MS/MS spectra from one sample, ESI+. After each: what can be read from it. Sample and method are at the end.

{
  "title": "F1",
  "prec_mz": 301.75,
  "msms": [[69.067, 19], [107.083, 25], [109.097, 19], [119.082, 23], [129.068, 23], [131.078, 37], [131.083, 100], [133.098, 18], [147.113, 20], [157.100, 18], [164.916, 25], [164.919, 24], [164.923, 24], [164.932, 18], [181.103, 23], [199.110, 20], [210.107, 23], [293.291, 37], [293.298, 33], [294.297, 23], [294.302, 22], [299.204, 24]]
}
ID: Not annotated. RT 814 s.

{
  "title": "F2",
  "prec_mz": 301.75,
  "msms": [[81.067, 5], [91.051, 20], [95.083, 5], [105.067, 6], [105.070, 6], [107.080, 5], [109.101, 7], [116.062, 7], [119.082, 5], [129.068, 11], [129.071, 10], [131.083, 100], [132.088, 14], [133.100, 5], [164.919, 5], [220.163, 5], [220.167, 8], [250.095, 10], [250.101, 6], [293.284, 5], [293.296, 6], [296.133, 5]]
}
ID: No confident match or formula. RT 815 s.

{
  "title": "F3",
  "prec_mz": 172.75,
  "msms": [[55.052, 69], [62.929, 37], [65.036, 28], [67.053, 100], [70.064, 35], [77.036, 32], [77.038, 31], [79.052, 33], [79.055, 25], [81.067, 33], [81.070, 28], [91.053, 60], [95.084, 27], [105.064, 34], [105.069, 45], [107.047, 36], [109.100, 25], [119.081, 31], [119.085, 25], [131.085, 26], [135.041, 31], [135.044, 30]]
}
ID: Unknown. RT 815 s.

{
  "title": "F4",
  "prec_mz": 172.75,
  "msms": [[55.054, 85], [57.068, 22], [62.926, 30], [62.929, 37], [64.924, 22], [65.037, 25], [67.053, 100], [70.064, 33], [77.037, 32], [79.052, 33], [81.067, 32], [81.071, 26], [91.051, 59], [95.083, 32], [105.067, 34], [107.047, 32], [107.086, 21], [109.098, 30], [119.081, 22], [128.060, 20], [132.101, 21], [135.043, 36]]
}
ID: Unassigned. RT 812 s.

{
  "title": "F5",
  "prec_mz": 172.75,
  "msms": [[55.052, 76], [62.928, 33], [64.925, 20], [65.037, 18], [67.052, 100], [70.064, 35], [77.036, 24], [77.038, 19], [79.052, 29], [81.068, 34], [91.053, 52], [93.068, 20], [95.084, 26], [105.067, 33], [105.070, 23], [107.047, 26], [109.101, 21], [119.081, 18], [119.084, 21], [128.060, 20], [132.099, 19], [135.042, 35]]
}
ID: Unknown. RT 814 s.

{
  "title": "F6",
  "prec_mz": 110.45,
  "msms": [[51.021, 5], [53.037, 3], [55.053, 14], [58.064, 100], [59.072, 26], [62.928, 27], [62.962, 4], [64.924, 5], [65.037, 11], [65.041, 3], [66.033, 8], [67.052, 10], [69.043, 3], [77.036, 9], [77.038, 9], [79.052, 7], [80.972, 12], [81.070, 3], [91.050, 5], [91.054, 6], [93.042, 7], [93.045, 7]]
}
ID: No confident match or formula. RT 813 s.

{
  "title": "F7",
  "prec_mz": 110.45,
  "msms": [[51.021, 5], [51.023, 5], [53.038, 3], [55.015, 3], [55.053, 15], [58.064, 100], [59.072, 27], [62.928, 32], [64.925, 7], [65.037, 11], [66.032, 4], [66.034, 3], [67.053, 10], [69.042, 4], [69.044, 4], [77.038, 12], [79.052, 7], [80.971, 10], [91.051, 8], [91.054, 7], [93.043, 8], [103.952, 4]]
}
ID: Not annotated. RT 812 s.

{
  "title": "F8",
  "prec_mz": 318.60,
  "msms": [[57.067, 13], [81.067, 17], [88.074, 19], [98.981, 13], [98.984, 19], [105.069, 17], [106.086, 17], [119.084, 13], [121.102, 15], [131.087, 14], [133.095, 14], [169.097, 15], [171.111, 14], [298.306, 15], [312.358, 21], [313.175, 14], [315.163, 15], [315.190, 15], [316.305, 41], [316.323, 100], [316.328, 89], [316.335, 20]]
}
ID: Unassigned. RT 812 s.

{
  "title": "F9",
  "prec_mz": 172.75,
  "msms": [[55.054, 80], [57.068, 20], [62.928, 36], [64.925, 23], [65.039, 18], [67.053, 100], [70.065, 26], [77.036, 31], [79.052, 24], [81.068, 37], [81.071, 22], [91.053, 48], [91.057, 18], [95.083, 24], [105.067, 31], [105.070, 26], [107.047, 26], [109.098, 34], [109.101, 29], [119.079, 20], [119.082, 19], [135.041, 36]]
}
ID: Unassigned. RT 817 s.

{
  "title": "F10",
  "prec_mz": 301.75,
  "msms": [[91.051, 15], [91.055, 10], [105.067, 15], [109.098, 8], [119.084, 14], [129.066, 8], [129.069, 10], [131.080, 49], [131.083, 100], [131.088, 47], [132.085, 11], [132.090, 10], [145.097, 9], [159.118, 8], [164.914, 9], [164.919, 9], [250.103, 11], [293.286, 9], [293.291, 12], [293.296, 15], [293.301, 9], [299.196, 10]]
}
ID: No annotation. RT 815 s.

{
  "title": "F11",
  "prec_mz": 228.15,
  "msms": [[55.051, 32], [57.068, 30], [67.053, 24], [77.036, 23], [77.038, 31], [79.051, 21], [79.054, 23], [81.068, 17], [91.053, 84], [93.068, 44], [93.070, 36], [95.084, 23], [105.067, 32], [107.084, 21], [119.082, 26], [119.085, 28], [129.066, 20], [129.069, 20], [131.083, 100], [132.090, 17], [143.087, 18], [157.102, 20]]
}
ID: Small ions: 119.085 C9H11+, 93.070 C7H9+, 77.038 C6H5+. RT 816 s.

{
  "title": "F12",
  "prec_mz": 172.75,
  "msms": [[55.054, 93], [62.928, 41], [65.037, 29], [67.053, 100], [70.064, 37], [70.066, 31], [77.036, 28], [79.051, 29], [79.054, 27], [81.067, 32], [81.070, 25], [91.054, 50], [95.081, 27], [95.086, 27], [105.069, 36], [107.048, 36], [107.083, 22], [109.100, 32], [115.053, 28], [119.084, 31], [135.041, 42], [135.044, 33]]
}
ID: Not annotated. RT 816 s.

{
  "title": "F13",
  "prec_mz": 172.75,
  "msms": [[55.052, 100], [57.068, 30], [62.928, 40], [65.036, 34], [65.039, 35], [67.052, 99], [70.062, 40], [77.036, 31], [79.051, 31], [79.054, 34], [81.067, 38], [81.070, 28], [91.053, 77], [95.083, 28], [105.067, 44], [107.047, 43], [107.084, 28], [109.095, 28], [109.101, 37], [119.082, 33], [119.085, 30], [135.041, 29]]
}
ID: Not annotated. RT 812 s.

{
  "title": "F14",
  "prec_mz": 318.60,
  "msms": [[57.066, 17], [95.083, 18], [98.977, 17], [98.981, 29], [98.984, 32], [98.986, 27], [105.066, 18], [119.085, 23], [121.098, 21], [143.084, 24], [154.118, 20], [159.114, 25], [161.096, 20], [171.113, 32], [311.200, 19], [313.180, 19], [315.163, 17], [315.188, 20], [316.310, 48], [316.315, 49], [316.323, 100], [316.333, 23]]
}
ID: Small ions: 105.066 C3H9N2O2+. RT 814 s.

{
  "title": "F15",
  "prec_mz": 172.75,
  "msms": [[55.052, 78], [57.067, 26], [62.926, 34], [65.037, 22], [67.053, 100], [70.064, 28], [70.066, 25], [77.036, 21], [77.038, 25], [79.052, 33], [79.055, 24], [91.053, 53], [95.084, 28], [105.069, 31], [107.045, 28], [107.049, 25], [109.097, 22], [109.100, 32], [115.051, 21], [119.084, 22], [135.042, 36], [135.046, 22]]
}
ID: Not annotated. RT 815 s.

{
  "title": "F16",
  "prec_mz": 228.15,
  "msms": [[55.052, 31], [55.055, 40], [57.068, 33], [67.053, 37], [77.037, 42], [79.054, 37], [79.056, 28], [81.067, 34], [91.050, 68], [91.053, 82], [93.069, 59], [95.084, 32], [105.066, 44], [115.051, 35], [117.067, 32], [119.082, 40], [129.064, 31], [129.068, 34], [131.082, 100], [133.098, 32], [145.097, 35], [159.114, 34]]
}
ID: Small ions: 55.055 C4H7+. RT 815 s.

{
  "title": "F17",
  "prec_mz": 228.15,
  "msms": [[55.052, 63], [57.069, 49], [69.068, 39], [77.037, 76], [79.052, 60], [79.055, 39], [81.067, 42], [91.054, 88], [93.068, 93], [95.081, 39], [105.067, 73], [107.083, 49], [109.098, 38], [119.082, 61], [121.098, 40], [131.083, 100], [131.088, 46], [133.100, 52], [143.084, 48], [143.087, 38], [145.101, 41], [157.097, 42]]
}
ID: Small ions: 145.101 C11H13+, 121.098 C4H13N2O2+, 91.054 C7H7+, 57.069 C4H9+. RT 815 s.

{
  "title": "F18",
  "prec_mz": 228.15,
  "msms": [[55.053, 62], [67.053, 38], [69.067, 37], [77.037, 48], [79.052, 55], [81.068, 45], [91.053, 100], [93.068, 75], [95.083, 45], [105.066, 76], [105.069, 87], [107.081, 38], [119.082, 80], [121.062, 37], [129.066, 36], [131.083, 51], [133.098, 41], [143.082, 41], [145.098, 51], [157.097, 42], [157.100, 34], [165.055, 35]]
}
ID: Small ions: 107.081 C3H11N2O2+. RT 813 s.

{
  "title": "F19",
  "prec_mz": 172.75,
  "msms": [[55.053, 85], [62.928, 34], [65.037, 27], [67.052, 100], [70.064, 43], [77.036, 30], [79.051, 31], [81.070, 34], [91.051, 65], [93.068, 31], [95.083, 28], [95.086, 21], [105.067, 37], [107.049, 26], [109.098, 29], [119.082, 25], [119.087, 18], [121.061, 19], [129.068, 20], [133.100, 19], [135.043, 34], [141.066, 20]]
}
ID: No confident match or formula. RT 813 s.

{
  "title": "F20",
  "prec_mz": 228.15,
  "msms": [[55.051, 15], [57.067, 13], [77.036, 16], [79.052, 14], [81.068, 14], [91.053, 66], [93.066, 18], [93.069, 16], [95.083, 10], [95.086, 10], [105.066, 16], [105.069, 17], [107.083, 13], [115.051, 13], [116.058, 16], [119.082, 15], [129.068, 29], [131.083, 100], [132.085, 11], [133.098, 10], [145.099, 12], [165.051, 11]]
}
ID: Small ions: 95.086 C7H11+. RT 817 s.

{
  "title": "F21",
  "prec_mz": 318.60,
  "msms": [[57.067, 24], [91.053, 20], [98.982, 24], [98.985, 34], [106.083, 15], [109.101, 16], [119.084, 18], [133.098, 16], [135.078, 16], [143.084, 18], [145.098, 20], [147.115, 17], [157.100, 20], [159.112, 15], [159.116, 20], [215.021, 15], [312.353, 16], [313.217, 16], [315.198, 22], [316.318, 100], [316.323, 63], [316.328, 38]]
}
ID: Small ions: 109.101 C8H13+. RT 813 s.

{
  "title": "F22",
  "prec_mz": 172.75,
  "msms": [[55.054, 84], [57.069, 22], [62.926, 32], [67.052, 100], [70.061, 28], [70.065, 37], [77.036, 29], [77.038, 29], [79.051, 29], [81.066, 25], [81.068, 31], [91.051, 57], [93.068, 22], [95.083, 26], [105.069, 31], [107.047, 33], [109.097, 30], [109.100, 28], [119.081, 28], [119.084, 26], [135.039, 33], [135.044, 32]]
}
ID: Not annotated. RT 817 s.

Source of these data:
Species named by the depositors: Water
Study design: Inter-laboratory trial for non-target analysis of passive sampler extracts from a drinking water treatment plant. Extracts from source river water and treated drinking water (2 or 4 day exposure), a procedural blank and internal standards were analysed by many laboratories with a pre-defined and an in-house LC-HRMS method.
Material: river water passive sampler extract
Method: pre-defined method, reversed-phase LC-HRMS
